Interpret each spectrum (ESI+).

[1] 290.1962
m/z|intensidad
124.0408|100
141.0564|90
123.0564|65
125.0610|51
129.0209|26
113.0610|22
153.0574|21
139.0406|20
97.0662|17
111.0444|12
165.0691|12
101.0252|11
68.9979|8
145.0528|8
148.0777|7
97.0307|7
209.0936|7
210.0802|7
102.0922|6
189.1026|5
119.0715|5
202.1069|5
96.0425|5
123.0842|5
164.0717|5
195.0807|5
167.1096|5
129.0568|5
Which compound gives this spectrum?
Ion formula probably C14H28NO5+. This spectrum alone may not be enough to confirm it. Estimated probability 0.52. It comes off at 15 s.

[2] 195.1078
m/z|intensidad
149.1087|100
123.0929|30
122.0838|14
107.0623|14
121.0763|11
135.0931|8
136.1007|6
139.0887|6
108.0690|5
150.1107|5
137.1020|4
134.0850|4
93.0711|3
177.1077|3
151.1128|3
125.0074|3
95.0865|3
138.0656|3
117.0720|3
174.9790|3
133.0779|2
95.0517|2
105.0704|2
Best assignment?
Formula: undetermined. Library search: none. It comes off at 156 s.

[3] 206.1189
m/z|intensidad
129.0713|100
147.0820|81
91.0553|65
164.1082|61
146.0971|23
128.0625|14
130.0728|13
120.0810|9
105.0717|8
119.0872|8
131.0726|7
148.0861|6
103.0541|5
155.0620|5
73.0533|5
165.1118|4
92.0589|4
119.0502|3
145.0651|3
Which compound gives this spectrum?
Mass differences fit C2H2O to 164.1082, C2H4O2 to 146.0971. Tentatively N-(3-oxo-1-phenylbutan-2-yl)acetamide, CC(=O)NC(Cc1ccccc1)C(C)=O (C12H15NO2, [M+H]+). Estimated probability 0.61. It comes off at 182 s.
Structure candidates for C12H15NO2 [M+H]+, most likely first: N-(3-oxo-1-phenylbutan-2-yl)acetamide, CC(=O)NC(Cc1ccccc1)C(C)=O: 61% | other: 39%

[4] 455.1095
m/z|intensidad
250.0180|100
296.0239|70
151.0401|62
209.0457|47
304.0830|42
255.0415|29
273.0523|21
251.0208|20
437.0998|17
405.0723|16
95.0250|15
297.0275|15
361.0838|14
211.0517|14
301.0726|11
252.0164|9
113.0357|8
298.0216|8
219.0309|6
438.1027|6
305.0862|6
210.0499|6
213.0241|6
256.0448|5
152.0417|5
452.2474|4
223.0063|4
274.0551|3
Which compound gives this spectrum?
Mass differences fit H2O to 437.0998. Candidate ion formulas, none certain: C14H23N4O11S+ (97% of fragment height). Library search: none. It comes off at 194 s.

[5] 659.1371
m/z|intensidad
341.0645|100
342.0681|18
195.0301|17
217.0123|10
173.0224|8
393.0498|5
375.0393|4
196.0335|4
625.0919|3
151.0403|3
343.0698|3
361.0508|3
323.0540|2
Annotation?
Fragments: 393.0498 C17H13O11+, 217.0123 C9H6NaO5+, 195.0301 C9H7O5+, 173.0224 C8H6NaO3+. Ion formula probably C32H28NaO14+. Estimated probability 0.61. It comes off at 200 s.

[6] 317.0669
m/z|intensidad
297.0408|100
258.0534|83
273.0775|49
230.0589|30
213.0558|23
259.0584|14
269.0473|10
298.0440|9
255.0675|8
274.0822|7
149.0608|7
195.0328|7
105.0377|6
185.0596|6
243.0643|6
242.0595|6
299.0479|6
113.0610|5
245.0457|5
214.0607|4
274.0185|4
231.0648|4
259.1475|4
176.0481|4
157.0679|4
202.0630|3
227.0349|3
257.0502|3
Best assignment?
Mass differences fit CO2 to 273.0775. Composition C16H13O7+; not identified further. Estimated probability 0.99. It comes off at 218 s.

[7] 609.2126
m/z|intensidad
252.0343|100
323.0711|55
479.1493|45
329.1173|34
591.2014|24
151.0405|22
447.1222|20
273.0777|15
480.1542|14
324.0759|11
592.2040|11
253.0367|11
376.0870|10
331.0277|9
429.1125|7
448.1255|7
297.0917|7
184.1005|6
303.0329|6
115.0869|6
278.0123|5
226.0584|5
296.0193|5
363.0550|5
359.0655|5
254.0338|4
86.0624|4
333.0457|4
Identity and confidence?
Mass differences fit H2O to 591.2014. Fragments with one fitting formula: 115.0869 C5H11N2O+. Candidate ion formulas, none certain: C22H38N2NaO16+ (96% of fragment height); C31H33N2O11+ (96% of fragment height). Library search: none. It comes off at 219 s.

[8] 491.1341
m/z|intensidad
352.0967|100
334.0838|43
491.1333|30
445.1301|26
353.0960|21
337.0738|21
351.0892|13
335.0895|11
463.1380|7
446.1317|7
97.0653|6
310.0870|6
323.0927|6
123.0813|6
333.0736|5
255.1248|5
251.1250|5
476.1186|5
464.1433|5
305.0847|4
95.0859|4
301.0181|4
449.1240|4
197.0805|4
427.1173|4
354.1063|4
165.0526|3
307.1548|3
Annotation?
Mass differences fit CH2O2 to 445.1301. Candidate ion formulas, none certain: C22H23N2O11+ (90% of fragment height). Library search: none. It comes off at 222 s.

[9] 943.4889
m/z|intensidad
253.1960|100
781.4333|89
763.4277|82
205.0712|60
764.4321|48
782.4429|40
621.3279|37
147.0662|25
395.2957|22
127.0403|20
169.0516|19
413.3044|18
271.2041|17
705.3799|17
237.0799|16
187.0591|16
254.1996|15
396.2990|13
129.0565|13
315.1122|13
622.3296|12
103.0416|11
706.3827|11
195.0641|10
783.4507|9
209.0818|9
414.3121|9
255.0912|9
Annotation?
Mass differences fit C6H10O5 to 781.4333, C6H12O6 to 763.4277. Formula: undetermined. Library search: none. It comes off at 233 s.

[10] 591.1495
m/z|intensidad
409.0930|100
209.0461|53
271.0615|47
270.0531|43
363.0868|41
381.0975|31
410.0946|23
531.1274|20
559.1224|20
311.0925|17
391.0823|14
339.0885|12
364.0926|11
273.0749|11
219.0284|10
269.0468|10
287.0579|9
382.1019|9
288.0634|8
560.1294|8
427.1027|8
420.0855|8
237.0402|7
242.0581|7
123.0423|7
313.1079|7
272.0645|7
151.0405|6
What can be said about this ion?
Mass differences fit CH4O to 559.1224, C2H4O2 to 531.1274. Candidate ion formulas, none certain: C24H32O15P+ (100% of fragment height); C29H28NaO12+ (100% of fragment height). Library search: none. It comes off at 236 s.

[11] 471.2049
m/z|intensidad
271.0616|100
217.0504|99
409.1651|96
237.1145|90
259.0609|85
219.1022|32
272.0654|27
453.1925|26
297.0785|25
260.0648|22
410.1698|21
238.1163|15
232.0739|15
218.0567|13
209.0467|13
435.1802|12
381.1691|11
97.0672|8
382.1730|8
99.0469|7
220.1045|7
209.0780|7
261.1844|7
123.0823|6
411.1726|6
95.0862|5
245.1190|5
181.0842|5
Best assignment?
Fragments with one fitting formula: 123.0823 C8H11O+, 95.0862 C7H11+. Formula: undetermined. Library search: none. It comes off at 258 s.

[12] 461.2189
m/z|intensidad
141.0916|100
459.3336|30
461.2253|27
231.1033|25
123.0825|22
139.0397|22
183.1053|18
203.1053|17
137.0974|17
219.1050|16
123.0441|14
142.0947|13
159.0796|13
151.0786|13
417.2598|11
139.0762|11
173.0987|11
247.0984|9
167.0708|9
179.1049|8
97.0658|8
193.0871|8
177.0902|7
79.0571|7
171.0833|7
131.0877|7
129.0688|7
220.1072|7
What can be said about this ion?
[M+H]+ of C25H32O8; a weak lead is aurovertin b, CCC1OC2(C)C(O)C(C=CC=CC=Cc3oc(=O)cc(OC)c3C)OC1(C)C2OC(C)=O or something close to it. Estimated probability 0.51. It comes off at 271 s.
Structure candidates for C25H32O8 [M+H]+, most likely first: aurovertin b, CCC1OC2(C)C(O)C(C=CC=CC=Cc3oc(=O)cc(OC)c3C)OC1(C)C2OC(C)=O: 43% | CCC1OC2OC3C(O)C(C=CC=CC=Cc4oc(=O)cc(OC)c4C)OC3C2(C)C1(C)O: 11% | other: 46%

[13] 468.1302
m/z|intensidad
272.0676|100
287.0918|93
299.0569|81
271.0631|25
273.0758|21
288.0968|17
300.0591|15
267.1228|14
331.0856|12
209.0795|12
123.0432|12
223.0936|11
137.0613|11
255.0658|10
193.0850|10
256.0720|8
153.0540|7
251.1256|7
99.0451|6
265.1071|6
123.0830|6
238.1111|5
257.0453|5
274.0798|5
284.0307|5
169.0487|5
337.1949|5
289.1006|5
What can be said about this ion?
Formula: undetermined. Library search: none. It comes off at 275 s.

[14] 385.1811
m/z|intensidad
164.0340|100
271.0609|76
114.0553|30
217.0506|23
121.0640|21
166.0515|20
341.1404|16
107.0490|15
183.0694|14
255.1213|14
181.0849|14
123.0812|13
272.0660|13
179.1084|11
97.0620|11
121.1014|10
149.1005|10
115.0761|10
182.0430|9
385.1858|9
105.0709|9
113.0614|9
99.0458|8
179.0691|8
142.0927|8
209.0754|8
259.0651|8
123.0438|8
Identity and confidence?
Fragments with one fitting formula: 113.0614 C6H9O2+, 105.0709 C8H9+, 99.0458 C5H7O2+. Formula: undetermined. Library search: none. It comes off at 279 s.

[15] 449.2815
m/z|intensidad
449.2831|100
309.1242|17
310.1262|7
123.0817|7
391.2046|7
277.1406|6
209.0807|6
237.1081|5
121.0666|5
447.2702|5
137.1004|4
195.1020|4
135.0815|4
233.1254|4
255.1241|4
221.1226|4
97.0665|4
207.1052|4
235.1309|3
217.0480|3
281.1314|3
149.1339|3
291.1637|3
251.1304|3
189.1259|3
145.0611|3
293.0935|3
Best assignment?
Fragments with one fitting formula: 149.1339 C11H17+, 145.0611 C5H9N2O3+, 121.0666 C8H9O+, 97.0665 C6H9O+. Formula: undetermined. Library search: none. It comes off at 287 s.

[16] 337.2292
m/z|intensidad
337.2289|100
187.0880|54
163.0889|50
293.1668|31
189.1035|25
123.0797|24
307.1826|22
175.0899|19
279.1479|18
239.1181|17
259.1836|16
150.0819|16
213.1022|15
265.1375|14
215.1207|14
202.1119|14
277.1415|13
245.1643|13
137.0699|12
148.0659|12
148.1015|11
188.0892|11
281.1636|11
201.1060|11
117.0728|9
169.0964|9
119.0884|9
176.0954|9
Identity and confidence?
Mass differences fit C6H6 to 259.1836. Candidate ion formulas, none certain: C22H29N2O+ (64% of fragment height). If right, neutral C22H28N2O, [M+H]+. If C22H29N2O+: assigned ions: 187.0880 C11H11N2O+, 163.0889 C9H11N2O+. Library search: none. It comes off at 291 s.

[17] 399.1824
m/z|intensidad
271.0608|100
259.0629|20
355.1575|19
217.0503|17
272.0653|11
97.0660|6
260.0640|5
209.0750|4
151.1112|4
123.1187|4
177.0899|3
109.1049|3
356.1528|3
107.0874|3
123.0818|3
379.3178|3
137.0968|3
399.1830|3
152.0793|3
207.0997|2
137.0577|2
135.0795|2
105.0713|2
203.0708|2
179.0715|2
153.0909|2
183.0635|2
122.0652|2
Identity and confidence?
Peaks explained: 271.0608 C15H11O5+, 259.0629 C14H11O5+. Ion formula probably C23H27O6+. Estimated probability 0.57. It comes off at 293 s.

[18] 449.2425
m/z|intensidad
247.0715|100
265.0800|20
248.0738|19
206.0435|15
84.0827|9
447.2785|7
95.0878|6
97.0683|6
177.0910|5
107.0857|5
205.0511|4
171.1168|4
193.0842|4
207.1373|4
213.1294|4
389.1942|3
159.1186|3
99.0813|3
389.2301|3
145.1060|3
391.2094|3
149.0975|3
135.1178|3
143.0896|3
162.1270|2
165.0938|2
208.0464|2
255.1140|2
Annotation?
Ion formula probably C25H34N2NaO4+. This ion alone may not settle the call. Estimated probability 0.73. It comes off at 321 s.

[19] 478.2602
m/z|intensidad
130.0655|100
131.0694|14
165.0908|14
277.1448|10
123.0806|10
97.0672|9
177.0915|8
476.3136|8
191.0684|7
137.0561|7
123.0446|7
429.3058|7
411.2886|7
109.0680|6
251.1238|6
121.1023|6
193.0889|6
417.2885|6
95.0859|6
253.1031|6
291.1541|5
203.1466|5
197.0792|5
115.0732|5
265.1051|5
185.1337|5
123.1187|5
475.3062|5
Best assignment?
Ion formula probably C29H36NO5+. Estimated probability 0.59. It comes off at 325 s.
Structure candidates for C29H35NO5 [M+H]+, most likely first: 1'-O-Acetylpaxilline, CC(=O)OC(C)(C)C1OC2CCC3(C)C(O)(CCC4Cc5c([nH]c6ccccc56)C43C)C2=CC1=O: 43% | other: 57%

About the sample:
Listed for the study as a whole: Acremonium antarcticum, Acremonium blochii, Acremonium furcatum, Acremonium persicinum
Mass spectrometer: impact HD
Preparation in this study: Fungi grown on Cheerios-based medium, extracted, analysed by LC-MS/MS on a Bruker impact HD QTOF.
Sample: method: LC-MS/MS, Bruker impact HD; medium: Cheerios-based medium
Data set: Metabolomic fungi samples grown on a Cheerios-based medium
Keywords: Metabolomic, fungi, Microbes, Cheerios
MassIVE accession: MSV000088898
